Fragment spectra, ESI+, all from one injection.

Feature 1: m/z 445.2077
strong (>30%): 119.086 [C9H11+] 175.076 [C11H11O2+] 265.144 [C15H21O4+ (C6H12O6 lost)] 266.145
medium (5-30%): 91.054 [C7H7+] 105.070 [C8H9+] 117.065 121.068 123.079 131.087 133.065 [C9H9O+] 145.100 147.082 158.073 [C11H10O+•] 159.079 159.116 161.099 171.079 [C12H11O+] 183.123 187.113 189.089 193.085 [C11H13O3+] 196.089 [C14H12O+•] 199.113 [C14H15O+] 211.116 [C8H19O6+] 217.122 [C14H17O2+] 247.134 [C15H19O3+ (C6H14O7 lost)] 283.176 [C12H27O7+ (C9H6O3 lost)]
ID: Tentatively dihydrophaseic acid 4-O-glucoside, CC(C=CC1(O)C2(C)COC1(C)CC(OC1OC(CO)C(O)C(O)C1O)C2)=CC(=O)O or a related isomer (C21H32O10, [M+H]+). Class: Prenol lipids. RT = 174 s.
Structure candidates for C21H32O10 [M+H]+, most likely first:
  dihydrophaseic acid 4-O-glucoside, CC(C=CC1(O)C2(C)COC1(C)CC(OC1OC(CO)C(O)C(O)C1O)C2)=CC(=O)O, p=55%
  not listed, p=45%

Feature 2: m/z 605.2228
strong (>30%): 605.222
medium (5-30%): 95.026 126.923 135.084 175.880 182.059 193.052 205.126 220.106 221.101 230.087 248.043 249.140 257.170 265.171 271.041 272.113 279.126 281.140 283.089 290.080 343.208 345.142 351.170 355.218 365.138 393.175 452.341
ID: Ion formula probably C28H38NaO13+. A better scan would help confirm this. RT = 177 s

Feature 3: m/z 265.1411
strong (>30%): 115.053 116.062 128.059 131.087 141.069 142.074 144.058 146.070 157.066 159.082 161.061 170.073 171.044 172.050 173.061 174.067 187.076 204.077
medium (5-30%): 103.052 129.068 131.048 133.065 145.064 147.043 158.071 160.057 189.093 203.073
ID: Not annotated. RT = 184 s

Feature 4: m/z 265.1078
strong (>30%): 115.054 [C9H7+ (C5H10O5 lost)] 117.070 [C9H9+ (C5H8O5 lost)] 145.064 [C10H9O+ (C4H8O4 lost)] 147.044 [C9H7O2+ (C5H10O3 lost)] 156.059 173.060 [C11H9O2+ (C3H8O3 lost)] 190.062 [C11H10O3+•]
medium (5-30%): 102.047 [C8H6+•] 103.052 116.059 119.050 [C8H7O+ (C6H10O4 lost)] 128.061 [C10H8+•] 129.071 130.042 [C9H6O+•] 131.048 [C9H7O+ (C5H10O4 lost)] 132.059 143.047 155.065 160.052 [C10H8O2+•] 174.060 175.083 177.092 189.057 202.059 205.088 217.086 [C13H13O3+ (CH4O2 lost)] 218.092 [C13H14O3+•] 249.142
ID: C14H17O5+; most likely C14H16O5 as [M+H]+. No structure assigned. RT = 197 s.
Structure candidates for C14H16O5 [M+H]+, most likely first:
  COC(=O)C=CC=Cc1cc(OC)c(O)c(OC)c1, p=10%
  not listed, p=90%

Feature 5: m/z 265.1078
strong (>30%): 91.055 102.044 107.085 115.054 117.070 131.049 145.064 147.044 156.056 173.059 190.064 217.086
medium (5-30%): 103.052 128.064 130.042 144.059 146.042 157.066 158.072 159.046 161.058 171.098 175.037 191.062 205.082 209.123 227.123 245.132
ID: [M+H]+ of C14H16O5; best candidate, uncertain: COC(=O)C=CC=Cc1cc(OC)c(O)c(OC)c1. RT = 199 s

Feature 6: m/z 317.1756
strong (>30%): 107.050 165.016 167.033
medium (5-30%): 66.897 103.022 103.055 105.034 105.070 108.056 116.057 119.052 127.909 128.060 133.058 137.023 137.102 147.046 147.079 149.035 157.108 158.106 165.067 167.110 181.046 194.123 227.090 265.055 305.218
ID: C19H25O4+; most likely C19H24O4 as [M+H]+. No structure assigned. Some main peaks are unassigned, so the spectrum may be mixed. RT = 205 s

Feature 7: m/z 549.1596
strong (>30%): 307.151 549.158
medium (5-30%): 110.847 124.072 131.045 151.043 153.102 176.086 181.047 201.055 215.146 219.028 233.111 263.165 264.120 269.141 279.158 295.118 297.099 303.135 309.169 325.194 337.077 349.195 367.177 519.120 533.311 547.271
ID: Ion formula probably C24H30NaO13+. A better scan would help confirm this. RT = 210 s

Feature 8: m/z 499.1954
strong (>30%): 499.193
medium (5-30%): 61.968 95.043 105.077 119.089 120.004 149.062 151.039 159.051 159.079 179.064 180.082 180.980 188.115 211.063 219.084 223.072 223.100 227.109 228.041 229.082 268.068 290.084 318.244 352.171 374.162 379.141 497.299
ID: Ion formula probably C25H32NaO9+. This ion alone may not settle the call. RT = 210 s

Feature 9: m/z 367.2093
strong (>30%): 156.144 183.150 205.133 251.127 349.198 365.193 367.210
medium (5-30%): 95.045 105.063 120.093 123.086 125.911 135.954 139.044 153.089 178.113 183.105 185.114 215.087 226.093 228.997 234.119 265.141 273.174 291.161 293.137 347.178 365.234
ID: Ion formula probably C20H31O6+. A better scan would help confirm this. Some main peaks are unassigned, so the spectrum may be mixed. RT = 215 s

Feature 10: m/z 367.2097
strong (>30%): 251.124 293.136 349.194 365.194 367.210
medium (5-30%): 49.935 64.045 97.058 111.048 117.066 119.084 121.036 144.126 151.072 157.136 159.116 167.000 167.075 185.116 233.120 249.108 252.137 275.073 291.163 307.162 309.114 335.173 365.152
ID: Ion formula probably C18H32NaO6+. Some main peaks are unassigned, so the spectrum may be mixed. RT = 216 s

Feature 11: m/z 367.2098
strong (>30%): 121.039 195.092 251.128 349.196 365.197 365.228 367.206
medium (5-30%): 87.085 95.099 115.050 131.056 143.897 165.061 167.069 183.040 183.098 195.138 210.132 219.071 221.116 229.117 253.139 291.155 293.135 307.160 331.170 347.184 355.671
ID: Ion formula probably C18H32NaO6+. A better scan would help confirm this. Some main peaks are unassigned, so the spectrum may be mixed. RT = 217 s

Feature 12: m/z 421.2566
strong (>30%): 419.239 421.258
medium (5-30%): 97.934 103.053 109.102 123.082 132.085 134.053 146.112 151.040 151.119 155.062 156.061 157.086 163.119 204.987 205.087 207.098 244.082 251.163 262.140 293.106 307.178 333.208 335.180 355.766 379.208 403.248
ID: Ion formula probably C22H38NaO6+. RT = 243 s

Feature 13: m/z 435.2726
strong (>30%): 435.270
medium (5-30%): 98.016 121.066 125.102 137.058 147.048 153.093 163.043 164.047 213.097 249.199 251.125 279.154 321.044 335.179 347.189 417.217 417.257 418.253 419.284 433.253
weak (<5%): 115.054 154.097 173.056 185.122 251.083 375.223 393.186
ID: Low-mass fragments fit 154.097 C7H12N3O+, 115.054 C9H7+. RT = 245 s

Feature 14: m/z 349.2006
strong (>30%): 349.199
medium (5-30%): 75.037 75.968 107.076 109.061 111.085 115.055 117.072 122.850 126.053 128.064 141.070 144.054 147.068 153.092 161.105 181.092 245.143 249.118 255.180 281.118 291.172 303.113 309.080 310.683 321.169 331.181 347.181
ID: Ion formula probably C20H29O5+. A better scan would help confirm this. RT = 247 s

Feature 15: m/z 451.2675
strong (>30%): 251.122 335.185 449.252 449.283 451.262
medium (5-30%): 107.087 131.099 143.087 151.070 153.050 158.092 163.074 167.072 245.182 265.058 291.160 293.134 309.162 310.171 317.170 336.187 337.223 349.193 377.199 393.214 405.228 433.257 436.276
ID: Mass differences fit H2O to 433.257. Low-mass fragments fit 158.092 C6H12N3O2+, 107.087 C8H11+. RT = 247 s

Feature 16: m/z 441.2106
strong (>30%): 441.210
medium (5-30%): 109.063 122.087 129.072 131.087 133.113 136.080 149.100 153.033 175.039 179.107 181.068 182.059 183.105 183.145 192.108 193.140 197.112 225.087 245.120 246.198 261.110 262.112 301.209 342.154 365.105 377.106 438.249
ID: Ion formula probably C20H34NaO9+. This ion alone may not settle the call. RT = 252 s

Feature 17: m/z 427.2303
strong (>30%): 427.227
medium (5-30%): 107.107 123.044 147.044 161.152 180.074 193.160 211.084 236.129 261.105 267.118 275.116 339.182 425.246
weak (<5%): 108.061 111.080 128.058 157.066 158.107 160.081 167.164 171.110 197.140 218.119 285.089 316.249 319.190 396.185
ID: Ion formula probably C20H36NaO8+. This ion alone may not settle the call. RT = 253 s

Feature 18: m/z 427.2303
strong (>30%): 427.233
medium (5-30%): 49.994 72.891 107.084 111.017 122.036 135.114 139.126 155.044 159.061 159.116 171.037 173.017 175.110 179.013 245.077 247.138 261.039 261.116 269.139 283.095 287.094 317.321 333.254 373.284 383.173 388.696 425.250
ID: Ion formula probably C20H36NaO8+. This ion alone may not settle the call. RT = 254 s

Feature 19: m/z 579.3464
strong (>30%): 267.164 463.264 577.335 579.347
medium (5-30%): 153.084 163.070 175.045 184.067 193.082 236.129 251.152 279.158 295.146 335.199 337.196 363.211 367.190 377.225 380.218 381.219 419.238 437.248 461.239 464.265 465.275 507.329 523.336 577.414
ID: Not annotated. RT = 256 s

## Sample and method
Study organism: Homo sapiens
Mass spectrometer: maXis
Preparation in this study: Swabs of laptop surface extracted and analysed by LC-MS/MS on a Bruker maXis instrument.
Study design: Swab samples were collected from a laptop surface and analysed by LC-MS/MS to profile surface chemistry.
Sample: material: laptop surface swab; setting: laptop surface
Title: laptop v3
